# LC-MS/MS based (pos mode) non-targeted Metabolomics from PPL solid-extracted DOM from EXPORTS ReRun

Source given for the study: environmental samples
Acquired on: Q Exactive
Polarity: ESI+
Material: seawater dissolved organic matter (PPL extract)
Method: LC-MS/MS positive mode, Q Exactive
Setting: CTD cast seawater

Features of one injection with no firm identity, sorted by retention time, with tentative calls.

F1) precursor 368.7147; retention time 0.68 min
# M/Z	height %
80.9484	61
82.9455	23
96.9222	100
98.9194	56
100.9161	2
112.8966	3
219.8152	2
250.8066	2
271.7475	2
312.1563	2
Reads as inorganic or metal-containing ion. (p = 0.80)

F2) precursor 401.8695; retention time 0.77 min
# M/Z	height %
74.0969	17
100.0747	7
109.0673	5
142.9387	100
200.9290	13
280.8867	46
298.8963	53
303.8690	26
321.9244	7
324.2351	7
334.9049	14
Reads as inorganic or metal-containing ion. (p = 0.80)

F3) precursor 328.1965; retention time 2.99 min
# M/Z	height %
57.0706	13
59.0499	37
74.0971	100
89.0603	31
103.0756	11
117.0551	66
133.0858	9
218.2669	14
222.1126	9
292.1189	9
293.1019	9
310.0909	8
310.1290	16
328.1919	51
Low-mass fragments fit 117.0551 C5H9O3+, 89.0603 C4H9O2+, 74.0971 C4H12N+.

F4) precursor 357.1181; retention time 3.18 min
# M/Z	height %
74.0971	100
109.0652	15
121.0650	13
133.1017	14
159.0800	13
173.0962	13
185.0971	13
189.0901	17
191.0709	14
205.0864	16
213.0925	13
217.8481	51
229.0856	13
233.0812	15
Low-mass fragments fit 133.1017 C10H13+, 109.0652 C7H9O+, 74.0971 C4H12N+.

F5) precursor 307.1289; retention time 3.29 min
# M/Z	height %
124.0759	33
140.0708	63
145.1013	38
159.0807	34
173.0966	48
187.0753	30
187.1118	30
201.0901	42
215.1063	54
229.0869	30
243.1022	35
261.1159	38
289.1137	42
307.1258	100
Low-mass fragments fit 145.1013 C11H13+, 140.0708 C7H10NO2+, 124.0759 C7H10NO+.

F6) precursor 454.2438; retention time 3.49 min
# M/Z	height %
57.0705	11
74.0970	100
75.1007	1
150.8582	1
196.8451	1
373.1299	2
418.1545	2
Low-mass fragments fit 74.0970 C4H12N+, 57.0705 C4H9+. Tentative formulas, best first: C23H36NO8+ (score 0.73, explains 67%).

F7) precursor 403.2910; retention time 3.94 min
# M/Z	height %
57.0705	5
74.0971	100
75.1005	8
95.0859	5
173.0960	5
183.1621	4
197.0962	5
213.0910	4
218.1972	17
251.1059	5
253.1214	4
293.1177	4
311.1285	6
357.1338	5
Tentative composition C19H39N4O5+. This ion alone may not settle the call. (p = 0.63)

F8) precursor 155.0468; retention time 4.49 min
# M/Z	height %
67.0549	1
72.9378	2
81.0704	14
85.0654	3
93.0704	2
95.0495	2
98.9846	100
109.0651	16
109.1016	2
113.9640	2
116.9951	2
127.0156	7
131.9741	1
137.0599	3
Losses from the precursor: C4H8 to 98.9846. Peaks explained: 127.0156 C2H8O4P+, 98.9846 H4O4P+. [M+H]+ of C4H11O4P, probably Diethyl hydrogen phosphate, CCOP(=O)(O)OCC. Class: Organic phosphoric acids and derivatives. (p = 0.79).
Possible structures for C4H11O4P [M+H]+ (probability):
Diethyl hydrogen phosphate, CCOP(=O)(O)OCC: 79%
other: 21%

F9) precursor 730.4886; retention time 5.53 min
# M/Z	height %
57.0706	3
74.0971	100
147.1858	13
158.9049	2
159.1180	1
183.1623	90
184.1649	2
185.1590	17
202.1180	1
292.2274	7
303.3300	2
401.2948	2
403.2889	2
Tentative formulas, best first: C42H68NO9+ (score 0.53, explains 58%). If right, neutral C42H67NO9, [M+H]+. Assuming C42H68NO9+: peaks explained: 292.2274 C18H30NO2+, 74.0971 C4H12N+.

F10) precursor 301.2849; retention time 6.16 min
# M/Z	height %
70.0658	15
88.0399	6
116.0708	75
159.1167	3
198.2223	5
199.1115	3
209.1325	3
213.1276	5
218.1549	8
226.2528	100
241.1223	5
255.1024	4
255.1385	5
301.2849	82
Losses from the precursor: C2H5NO2 to 226.2528. Fragments: 226.2528 C15H32N+, 116.0708 C5H10NO2+, 88.0399 C3H6NO2+, 70.0658 C4H8N+. Tentatively 2-[3-(dodecylamino)propylamino]acetic acid, CCCCCCCCCCCCNCCCNCC(=O)O or a related isomer (C17H36N2O2, [M+H]+). Class: Carboxylic acids and derivatives. (p = 0.54).
Possible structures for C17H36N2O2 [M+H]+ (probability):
2-[3-(dodecylamino)propylamino]acetic acid, CCCCCCCCCCCCNCCCNCC(=O)O: 54%
other: 46%

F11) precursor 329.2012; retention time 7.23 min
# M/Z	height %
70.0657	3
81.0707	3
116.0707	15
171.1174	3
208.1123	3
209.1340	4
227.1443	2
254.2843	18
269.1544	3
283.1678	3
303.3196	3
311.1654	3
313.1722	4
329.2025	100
Low-mass fragments fit 171.1174 C13H15+, 116.0707 C5H10NO2+, 70.0657 C4H8N+.

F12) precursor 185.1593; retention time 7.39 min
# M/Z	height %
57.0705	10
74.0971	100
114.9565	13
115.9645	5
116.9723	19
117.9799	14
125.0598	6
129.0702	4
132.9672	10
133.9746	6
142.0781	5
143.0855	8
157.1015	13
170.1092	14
Not annotated.

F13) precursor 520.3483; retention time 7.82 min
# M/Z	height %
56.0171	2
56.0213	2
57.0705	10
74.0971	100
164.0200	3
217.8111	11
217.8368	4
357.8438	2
Tentative formulas, best first: C26H50NO9+ (score 0.58, explains 54%). Assuming C26H50NO9+: peaks explained: 74.0971 C4H12N+, 57.0705 C4H9+.

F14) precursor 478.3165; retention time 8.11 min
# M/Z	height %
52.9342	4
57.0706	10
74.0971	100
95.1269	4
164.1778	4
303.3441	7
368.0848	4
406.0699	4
Low-mass fragments fit 74.0971 C4H12N+. Tentative formulas, best first: C27H44NO6+ (score 0.32, explains 39%).

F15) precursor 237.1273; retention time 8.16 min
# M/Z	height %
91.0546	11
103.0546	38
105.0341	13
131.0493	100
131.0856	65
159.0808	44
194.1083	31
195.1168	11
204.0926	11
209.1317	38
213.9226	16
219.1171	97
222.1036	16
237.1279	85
Losses from the precursor: H2O to 219.1171, C2H2O to 195.1168, C6H6 to 159.0808. Assigned ions: 219.1171 C17H15+, 159.0808 C11H11O+, 131.0856 C10H11+, 131.0493 C9H7O+. Ion C17H17O+, likely [M+H]+ of C17H16O; structure open. (p = 0.83)
